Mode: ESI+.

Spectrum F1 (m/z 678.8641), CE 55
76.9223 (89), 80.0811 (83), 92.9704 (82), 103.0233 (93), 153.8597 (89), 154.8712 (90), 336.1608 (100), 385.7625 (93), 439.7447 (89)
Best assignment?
Reads as inorganic or metal-containing ion. It comes off at 1739 s.

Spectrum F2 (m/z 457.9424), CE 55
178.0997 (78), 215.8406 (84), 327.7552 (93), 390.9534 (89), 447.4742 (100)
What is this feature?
Reads as inorganic or metal-containing ion. It comes off at 1666 s.

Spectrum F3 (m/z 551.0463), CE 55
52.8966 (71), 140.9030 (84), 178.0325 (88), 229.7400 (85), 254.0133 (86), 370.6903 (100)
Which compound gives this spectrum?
Reads as inorganic or metal-containing ion. It comes off at 1765 s.

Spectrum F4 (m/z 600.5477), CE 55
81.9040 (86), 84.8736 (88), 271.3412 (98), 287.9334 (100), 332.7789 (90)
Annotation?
Reads as inorganic or metal-containing ion. It comes off at 1596 s.

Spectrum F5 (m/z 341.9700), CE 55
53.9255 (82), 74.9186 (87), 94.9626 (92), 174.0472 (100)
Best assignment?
Reads as inorganic or metal-containing ion. It comes off at 1676 s.

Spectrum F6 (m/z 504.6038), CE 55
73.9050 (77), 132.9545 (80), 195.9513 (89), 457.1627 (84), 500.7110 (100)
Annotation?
Reads as inorganic or metal-containing ion. It comes off at 1517 s.

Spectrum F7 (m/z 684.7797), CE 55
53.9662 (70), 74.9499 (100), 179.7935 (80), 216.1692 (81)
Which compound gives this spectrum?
Reads as inorganic or metal-containing ion. It comes off at 1450 s.

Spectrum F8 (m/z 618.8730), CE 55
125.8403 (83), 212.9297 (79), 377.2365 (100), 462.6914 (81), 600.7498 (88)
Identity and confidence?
Reads as inorganic or metal-containing ion. It comes off at 1654 s.

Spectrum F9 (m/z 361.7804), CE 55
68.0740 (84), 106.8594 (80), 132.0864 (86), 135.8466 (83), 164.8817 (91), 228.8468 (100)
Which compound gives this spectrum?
Reads as inorganic or metal-containing ion. It comes off at 1510 s.

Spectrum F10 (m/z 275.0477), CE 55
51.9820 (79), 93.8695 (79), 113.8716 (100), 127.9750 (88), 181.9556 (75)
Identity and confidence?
Reads as inorganic or metal-containing ion. It comes off at 1721 s.

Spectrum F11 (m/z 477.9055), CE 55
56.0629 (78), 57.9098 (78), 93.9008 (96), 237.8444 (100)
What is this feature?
Reads as inorganic or metal-containing ion. It comes off at 1685 s.

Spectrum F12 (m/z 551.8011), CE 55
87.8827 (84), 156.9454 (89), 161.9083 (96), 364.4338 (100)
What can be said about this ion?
Reads as inorganic or metal-containing ion. It comes off at 1739 s.

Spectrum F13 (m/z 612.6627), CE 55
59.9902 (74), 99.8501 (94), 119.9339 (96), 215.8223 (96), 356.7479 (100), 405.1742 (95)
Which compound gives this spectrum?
Reads as inorganic or metal-containing ion. It comes off at 1516 s.

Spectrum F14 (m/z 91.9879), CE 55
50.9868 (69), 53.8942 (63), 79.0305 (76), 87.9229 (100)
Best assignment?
Reads as inorganic or metal-containing ion. It comes off at 1506 s.

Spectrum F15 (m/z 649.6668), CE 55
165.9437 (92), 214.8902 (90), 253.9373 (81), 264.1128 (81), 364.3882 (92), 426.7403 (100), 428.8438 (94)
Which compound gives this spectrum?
Reads as inorganic or metal-containing ion. It comes off at 1757 s.

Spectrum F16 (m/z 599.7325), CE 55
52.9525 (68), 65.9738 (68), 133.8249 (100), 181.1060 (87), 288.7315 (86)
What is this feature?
Reads as inorganic or metal-containing ion. It comes off at 1755 s.

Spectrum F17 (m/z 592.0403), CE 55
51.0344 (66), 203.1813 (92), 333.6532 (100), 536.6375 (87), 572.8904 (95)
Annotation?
Reads as inorganic or metal-containing ion. It comes off at 1529 s.

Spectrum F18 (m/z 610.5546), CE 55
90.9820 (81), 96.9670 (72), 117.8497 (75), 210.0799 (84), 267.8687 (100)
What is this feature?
Reads as inorganic or metal-containing ion. It comes off at 1763 s.

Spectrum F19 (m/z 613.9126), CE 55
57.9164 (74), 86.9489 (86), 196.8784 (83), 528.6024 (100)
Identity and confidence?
Reads as inorganic or metal-containing ion. It comes off at 1512 s.

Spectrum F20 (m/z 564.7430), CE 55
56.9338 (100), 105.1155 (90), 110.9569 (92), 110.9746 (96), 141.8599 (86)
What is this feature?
Reads as inorganic or metal-containing ion. It comes off at 1522 s.

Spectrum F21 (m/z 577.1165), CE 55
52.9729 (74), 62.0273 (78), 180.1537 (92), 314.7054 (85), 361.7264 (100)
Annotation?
Reads as inorganic or metal-containing ion. It comes off at 1518 s.

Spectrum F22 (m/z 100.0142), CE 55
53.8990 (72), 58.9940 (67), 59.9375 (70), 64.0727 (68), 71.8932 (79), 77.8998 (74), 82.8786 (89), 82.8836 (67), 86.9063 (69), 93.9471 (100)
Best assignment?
Reads as inorganic or metal-containing ion. It comes off at 1467 s.

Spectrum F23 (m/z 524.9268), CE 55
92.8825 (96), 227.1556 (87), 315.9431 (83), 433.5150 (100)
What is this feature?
Reads as inorganic or metal-containing ion. It comes off at 1788 s.

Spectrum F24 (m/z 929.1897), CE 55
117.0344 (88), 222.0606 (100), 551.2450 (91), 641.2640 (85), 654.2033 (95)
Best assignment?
[M+NH4]+ of C27H44N7O20P3S; a weak lead is 3-Hydroxy-3-methylglutaryl-CoA, CC(O)(CC(=O)O)CC(=O)SCCNC(=O)CCNC(=O)C(O)C(C)(C)COP(=O)(O)OP(=O)(O)OCC1OC(n2cnc3c(N)ncnc32)C(O)C1OP(=O)(O)O or something close to it. It comes off at 1709 s.
Ranked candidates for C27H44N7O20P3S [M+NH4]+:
0.48 3-Hydroxy-3-methylglutaryl-CoA, CC(O)(CC(=O)O)CC(=O)SCCNC(=O)CCNC(=O)C(O)C(C)(C)COP(=O)(O)OP(=O)(O)OCC1OC(n2cnc3c(N)ncnc32)C(O)C1OP(=O)(O)O
0.52 none of these

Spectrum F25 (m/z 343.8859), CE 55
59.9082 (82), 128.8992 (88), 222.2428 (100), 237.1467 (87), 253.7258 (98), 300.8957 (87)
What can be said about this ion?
Reads as inorganic or metal-containing ion. It comes off at 1796 s.

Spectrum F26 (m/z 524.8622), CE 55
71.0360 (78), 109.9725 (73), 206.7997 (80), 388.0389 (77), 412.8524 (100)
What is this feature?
Reads as inorganic or metal-containing ion. It comes off at 1619 s.

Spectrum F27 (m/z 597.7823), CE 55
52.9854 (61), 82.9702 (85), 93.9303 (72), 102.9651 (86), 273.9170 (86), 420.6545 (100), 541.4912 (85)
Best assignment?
Reads as inorganic or metal-containing ion. It comes off at 1641 s.

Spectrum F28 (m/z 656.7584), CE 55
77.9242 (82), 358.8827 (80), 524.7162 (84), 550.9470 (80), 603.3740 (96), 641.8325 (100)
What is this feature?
Reads as inorganic or metal-containing ion. It comes off at 1625 s.

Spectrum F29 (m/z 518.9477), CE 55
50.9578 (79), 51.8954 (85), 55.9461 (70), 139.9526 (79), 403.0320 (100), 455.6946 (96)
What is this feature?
Reads as inorganic or metal-containing ion. It comes off at 1586 s.

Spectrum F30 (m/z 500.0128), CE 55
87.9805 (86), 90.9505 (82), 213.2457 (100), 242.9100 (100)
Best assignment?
Reads as inorganic or metal-containing ion. It comes off at 1798 s.

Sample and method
Listed for the study as a whole: Human (Intestinal bacteria), Mouse (Intestinal bacteria), Bacteroides (B.fragilis and B.thetaiotaomicron)
Acquired on: Thermo Q-Exactive HF
Treatment: 13C-labelled inulin tracer
Method: Fmoc-derivatization-LC-HRMS
Time: 24 h
Material: culture medium supernatant
Dataset: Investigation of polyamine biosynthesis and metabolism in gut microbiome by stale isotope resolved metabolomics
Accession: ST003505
